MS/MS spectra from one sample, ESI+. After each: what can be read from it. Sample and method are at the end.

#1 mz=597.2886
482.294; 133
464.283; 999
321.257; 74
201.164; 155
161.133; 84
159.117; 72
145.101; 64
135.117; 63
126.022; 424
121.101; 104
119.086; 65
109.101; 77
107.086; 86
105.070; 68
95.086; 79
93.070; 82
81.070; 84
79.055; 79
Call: Ion formula C26H49N2O9S2+; adduct and structure open. It comes off at 328 s.

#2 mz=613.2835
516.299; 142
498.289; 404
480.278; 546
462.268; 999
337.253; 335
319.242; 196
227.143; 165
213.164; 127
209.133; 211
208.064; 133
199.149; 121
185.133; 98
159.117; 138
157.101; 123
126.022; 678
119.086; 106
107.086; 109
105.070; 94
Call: Ion formula C26H49N2O10S2+; adduct and structure open. Class: Steroids and steroid derivatives. It comes off at 329 s.
Assigned peaks: 105.070 C8H9+; 107.086 C8H11+; 119.086 C9H11+; 126.022 C2H8NO3S+; 157.101 C12H13+; 159.117 C12H15+; 185.133 C14H17+; 199.149 C15H19+; 208.064 C7H14NO4S+; 213.164 C16H21+; 227.143 C16H19O+; 516.299 C26H46NO7S+ (H3NO3S lost)

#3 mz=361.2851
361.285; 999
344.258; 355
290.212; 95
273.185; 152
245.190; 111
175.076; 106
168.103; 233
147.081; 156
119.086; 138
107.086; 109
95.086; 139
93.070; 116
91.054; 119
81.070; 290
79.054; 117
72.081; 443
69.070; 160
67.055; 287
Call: Ion formula probably C22H37N2O2+. It comes off at 330 s.
Assigned peaks: 67.055 C5H7+; 69.070 C5H9+; 72.081 C4H10N+; 79.054 C6H7+; 81.070 C6H9+; 91.054 C7H7+; 93.070 C7H9+; 95.086 C7H11+; 107.086 C8H11+; 119.086 C9H11+; 147.081 C10H11O+; 168.103 C9H14NO2+ (C13H23N lost); 175.076 C11H11O2+ (C11H26N2 lost); 245.190 C17H25O+ (C5H12N2O lost); 273.185 C18H25O2+ (C4H12N2 lost); 290.212 C18H28NO2+ (C4H9N lost); 344.258 C22H34NO2+ (NH3 lost); 361.285 C22H37N2O2+ precursor

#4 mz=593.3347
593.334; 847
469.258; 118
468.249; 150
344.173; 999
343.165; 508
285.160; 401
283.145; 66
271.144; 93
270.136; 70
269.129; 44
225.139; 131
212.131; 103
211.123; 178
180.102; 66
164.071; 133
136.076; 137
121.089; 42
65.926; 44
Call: C33H45N4O6+; most likely C33H44N4O6 as [M+H]+. No structure assigned. Class: Tetrapyrroles and derivatives. It comes off at 331 s.
Assigned peaks: 136.076 C8H10NO+; 164.071 C9H10NO2+; 180.102 C10H14NO2+; 211.123 C14H15N2+; 212.131 C14H16N2+•; 225.139 C15H17N2+; 269.129 C16H17N2O2+; 271.144 C16H19N2O2+; 283.145 C17H19N2O2+; 285.160 C17H21N2O2+; 343.165 C19H23N2O4+; 344.173 C19H24N2O4+•; 468.249 C26H34N3O5+ (C7H11NO lost); 593.334 C33H45N4O6+ precursor
Possible structures for C33H44N4O6 [M+H]+ (probability): CCC1=C(C)C(CC2=NC(=Cc3[nH]c(CC4NC(=O)C(C)C4CC)c(C)c3CCC(=O)O)C(CCC(=O)O)=C2C)NC1=O (in silico) 0.17; not listed 0.83

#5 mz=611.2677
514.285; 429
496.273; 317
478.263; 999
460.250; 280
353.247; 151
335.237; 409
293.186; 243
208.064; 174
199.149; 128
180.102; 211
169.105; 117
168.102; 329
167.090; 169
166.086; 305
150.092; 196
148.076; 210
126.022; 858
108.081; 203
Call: C26H47N2O10S2+; most likely C26H43NO10S2 as [M+NH4]+. No structure assigned. It comes off at 331 s.
Assigned peaks: 108.081 C7H10N+; 126.022 C2H8NO3S+; 148.076 C9H10NO+; 150.092 C9H12NO+; 166.086 C9H12NO2+; 167.090 C10H15S+; 168.102 C9H14NO2+; 180.102 C10H14NO2+; 199.149 C15H19+; 208.064 C7H14NO4S+; 293.186 C16H25N2O3+; 460.250 C23H40O7S+•; 514.285 C26H44NO7S+ (H3NO3S lost)
Possible structures for C26H43NO10S2 [M+NH4]+ (probability): CC(CCC(=O)NCCS(=O)(=O)O)C1CCC2C3C(=O)CC4CC(OS(=O)(=O)O)CCC4(C)C3CC(O)C12C (in silico) 0.11; CC(CCC(=O)NCCS(=O)(=O)O)C1CCC2C3C(=O)CC4CC(O)CCC4(C)C3CC(OS(=O)(=O)O)C12C (in silico) 0.03; not listed 0.86

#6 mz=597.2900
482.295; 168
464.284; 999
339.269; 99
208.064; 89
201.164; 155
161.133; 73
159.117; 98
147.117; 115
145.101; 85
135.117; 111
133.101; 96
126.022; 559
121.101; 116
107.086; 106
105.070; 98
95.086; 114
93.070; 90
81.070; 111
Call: Ion formula C26H49N2O9S2+; adduct and structure open. Class: Steroids and steroid derivatives. It comes off at 332 s.
Assigned peaks: 81.070 C6H9+; 93.070 C7H9+; 95.086 C7H11+; 105.070 C8H9+; 107.086 C8H11+; 121.101 C9H13+; 126.022 C2H8NO3S+; 133.101 C10H13+; 135.117 C10H15+; 145.101 C11H13+; 147.117 C11H15+; 159.117 C12H15+; 161.133 C12H17+; 201.164 C15H21+; 208.064 C7H14NO4S+; 339.269 C24H35O+

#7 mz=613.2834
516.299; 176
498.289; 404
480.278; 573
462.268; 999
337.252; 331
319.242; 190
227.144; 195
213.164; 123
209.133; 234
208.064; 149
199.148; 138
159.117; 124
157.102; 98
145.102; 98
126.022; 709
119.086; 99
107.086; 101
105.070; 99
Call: Ion formula C26H49N2O10S2+; adduct and structure open. Class: Steroids and steroid derivatives. It comes off at 332 s.
Assigned peaks: 105.070 C8H9+; 107.086 C8H11+; 119.086 C9H11+; 126.022 C2H8NO3S+; 145.102 C11H13+; 157.102 C12H13+; 159.117 C12H15+; 199.148 C15H19+; 208.064 C7H14NO4S+; 213.164 C16H21+; 227.144 C16H19O+; 516.299 C26H46NO7S+ (H3NO3S lost)

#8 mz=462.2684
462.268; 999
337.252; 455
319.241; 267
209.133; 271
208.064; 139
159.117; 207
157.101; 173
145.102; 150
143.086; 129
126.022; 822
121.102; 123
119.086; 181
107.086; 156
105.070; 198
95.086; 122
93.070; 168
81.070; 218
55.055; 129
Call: Ion formula probably C26H40NO4S+. It comes off at 333 s.
Assigned peaks: 55.055 C4H7+; 81.070 C6H9+; 93.070 C7H9+; 95.086 C7H11+; 105.070 C8H9+; 107.086 C8H11+; 119.086 C9H11+; 121.102 C9H13+; 126.022 C2H8NO3S+; 143.086 C11H11+; 145.102 C11H13+; 157.101 C12H13+; 159.117 C12H15+; 208.064 C7H14NO4S+; 209.133 C16H17+; 462.268 C26H40NO4S+ precursor

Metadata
Organism: Mus musculus
Instrument: Q Exactive
Method: Q Exactive
Material: feces
Strain: C57BL/6J
Data set: Hyperglycemic Gut Antibiotic Resilience
